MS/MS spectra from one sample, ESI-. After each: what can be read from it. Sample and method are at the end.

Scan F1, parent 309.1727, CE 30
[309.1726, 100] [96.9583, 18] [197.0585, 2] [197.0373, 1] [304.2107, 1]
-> Ion formula C14H29O5S-; adduct and structure open. This scan alone may not settle the call. Retention 0.7 min.

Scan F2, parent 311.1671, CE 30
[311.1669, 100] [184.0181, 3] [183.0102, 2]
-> Ion formula C17H27O3S-; adduct and structure open. This scan alone may not settle the call. Retention 0.7 min.

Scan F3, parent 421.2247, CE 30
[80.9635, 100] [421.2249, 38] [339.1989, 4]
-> Ion formula C20H37O7S-; adduct and structure open. This scan alone may not settle the call. Much of the strong signal is not assigned to this ion. Retention 0.8 min.

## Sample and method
Source: Homo sapiens
Instrument: Thermo Q Exactive Plus Orbitrap
Material: jejunum lumen supernatant
Time: time point 18
Method: CSH, negative mode
This injection: factor: Time point 18
Project: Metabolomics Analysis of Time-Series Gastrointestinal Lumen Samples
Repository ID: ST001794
